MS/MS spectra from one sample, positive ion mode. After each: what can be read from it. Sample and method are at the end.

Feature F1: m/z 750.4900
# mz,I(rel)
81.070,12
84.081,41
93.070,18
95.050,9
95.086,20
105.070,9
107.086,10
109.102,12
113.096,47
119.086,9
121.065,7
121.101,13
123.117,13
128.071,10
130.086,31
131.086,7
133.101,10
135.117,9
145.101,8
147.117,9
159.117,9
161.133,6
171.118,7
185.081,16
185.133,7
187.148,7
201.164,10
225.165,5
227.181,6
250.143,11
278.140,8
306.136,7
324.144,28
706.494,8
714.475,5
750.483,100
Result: Fragments with one fitting formula: 161.133 C12H17+, 159.117 C12H15+, 147.117 C11H15+, 135.117 C10H15+, 133.101 C10H13+, 131.086 C10H11+, 130.086 C6H12NO2+, 128.071 C6H10NO2+, 123.117 C9H15+, 121.101 C9H13+, 121.065 C8H9O+, 119.086 C9H11+, 113.096 C7H13O+, 109.102 C8H13+, 107.086 C8H11+, 105.070 C8H9+, 95.086 C7H11+, 95.050 C6H7O+, 93.070 C7H9+, 84.081 C5H10N+, 81.070 C6H9+. Ranked ion formulas (unconfirmed): C40H68N3O10+ (score 0.10, explains 96%). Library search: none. Retention 9.3 min.

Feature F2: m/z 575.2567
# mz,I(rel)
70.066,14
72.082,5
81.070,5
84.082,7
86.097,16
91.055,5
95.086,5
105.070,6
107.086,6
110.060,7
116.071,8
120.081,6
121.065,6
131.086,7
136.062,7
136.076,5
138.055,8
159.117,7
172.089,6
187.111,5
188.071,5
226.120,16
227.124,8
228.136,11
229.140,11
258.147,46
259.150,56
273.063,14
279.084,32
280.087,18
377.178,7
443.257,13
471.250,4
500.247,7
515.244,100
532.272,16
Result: Fragments with one fitting formula: 159.117 C12H15+, 138.055 C7H8NO2+, 136.076 C8H10NO+, 136.062 C5H6N5+, 131.086 C10H11+, 121.065 C8H9O+, 120.081 C8H10N+, 116.071 C5H10NO2+, 110.060 C6H8NO+, 107.086 C8H11+, 105.070 C8H9+, 95.086 C7H11+, 86.097 C5H12N+, 81.070 C6H9+. No formula scored well. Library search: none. Retention 8.9 min.

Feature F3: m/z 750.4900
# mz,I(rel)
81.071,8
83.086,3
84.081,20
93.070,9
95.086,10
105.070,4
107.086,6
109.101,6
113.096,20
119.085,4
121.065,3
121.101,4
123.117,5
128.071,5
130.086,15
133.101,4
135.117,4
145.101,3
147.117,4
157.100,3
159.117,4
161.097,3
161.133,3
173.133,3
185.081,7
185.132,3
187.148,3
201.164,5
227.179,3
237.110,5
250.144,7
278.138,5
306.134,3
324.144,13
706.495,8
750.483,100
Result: Fragments with one fitting formula: 173.133 C13H17+, 161.133 C12H17+, 159.117 C12H15+, 147.117 C11H15+, 145.101 C11H13+, 135.117 C10H15+, 133.101 C10H13+, 130.086 C6H12NO2+, 128.071 C6H10NO2+, 123.117 C9H15+, 121.101 C9H13+, 121.065 C8H9O+, 119.085 C9H11+, 113.096 C7H13O+, 109.101 C8H13+, 107.086 C8H11+, 105.070 C8H9+, 95.086 C7H11+, 93.070 C7H9+, 84.081 C5H10N+, 83.086 C6H11+, 81.071 C6H9+. Ranked ion formulas (unconfirmed): C40H68N3O10+ (score 0.20, explains 91%). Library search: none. Retention 9.5 min.

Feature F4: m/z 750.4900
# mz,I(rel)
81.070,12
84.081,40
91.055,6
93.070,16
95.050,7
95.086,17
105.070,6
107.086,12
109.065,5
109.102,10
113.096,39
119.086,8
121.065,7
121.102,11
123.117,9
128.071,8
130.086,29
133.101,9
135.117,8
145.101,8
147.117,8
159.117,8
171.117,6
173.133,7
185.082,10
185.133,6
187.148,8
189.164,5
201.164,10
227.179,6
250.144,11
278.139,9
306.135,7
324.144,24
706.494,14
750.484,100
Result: Ranked ion formulas (unconfirmed): C38H73NO11P+ (score 0.62, explains 95%). The first would be C38H72NO11P as [M+H]+. Under C38H73NO11P+: fragments: 324.144 C16H22NO6+, 306.135 C16H20NO5+, 278.139 C15H20NO4+, 250.144 C14H20NO3+, 227.179 C17H23+, 201.164 C15H21+, 189.164 C14H21+, 187.148 C14H19+, 185.133 C14H17+, 185.082 C9H13O4+, 173.133 C13H17+, 171.117 C13H15+, 159.117 C12H15+, 147.117 C11H15+, 145.101 C11H13+, 135.117 C10H15+, 133.101 C10H13+, 130.086 C6H12NO2+, 128.071 C6H10NO2+, 123.117 C9H15+, 121.102 C9H13+, 121.065 C8H9O+, 119.086 C9H11+, 113.096 C7H13O+, 109.102 C8H13+, 109.065 C7H9O+, 107.086 C8H11+, 105.070 C8H9+, 95.086 C7H11+, 95.050 C6H7O+, 93.070 C7H9+, 91.055 C7H7+, 84.081 C5H10N+, 81.070 C6H9+. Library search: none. Retention 9.4 min.

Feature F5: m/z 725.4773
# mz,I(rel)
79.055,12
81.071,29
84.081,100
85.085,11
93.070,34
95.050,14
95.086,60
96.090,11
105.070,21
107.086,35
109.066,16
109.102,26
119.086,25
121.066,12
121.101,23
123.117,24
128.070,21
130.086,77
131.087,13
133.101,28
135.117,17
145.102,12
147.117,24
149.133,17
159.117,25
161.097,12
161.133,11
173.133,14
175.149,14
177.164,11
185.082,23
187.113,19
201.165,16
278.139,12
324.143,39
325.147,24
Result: Fragments with one fitting formula: 173.133 C13H17+, 161.133 C12H17+, 159.117 C12H15+, 149.133 C11H17+, 147.117 C11H15+, 145.102 C11H13+, 135.117 C10H15+, 133.101 C10H13+, 130.086 C6H12NO2+, 128.070 C6H10NO2+, 123.117 C9H15+, 121.101 C9H13+, 119.086 C9H11+, 109.102 C8H13+, 107.086 C8H11+, 105.070 C8H9+, 95.086 C7H11+, 95.050 C6H7O+, 93.070 C7H9+, 84.081 C5H10N+. No formula scored well. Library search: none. Retention 9.5 min.

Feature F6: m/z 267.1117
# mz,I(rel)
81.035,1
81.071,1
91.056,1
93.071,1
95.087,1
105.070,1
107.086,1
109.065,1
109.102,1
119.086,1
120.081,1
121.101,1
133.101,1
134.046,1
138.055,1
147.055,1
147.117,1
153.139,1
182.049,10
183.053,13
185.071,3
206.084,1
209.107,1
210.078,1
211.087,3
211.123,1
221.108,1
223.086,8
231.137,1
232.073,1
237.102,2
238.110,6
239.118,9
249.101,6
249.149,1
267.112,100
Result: Likely calcium adduct ion: CaC10H22NO3Na+. Retention 8.8 min.

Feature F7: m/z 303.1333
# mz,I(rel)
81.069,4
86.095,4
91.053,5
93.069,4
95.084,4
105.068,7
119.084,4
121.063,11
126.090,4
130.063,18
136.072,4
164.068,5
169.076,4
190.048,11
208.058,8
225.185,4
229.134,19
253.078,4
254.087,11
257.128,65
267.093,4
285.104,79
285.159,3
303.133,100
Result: Ion formula probably C16H19N2O4+. This scan alone may not settle the call. Retention 9.0 min.

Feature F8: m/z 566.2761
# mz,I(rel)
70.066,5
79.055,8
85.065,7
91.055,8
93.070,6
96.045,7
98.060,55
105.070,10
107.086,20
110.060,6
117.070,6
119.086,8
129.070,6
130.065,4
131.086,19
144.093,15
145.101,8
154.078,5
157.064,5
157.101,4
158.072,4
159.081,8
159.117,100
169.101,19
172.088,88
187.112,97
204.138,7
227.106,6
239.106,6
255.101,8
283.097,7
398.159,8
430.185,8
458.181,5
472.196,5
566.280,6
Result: Fragments with one fitting formula: 169.101 C13H13+, 159.117 C12H15+, 145.101 C11H13+, 131.086 C10H11+, 129.070 C10H9+, 119.086 C9H11+, 117.070 C9H9+, 110.060 C6H8NO+, 107.086 C8H11+, 105.070 C8H9+, 98.060 C5H8NO+, 96.045 C5H6NO+, 93.070 C7H9+, 91.055 C7H7+, 85.065 C5H9O+, 79.055 C6H7+. Ranked ion formulas (unconfirmed): C32H40NO8+ (score 0.13, explains 94%). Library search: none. Retention 9.4 min.

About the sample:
Instrument: Q Exactive
Study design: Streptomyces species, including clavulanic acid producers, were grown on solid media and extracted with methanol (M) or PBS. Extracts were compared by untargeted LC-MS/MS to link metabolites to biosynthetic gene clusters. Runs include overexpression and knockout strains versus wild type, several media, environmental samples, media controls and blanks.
Medium: MYM
Run type: medium control
Extract: methanol
Study: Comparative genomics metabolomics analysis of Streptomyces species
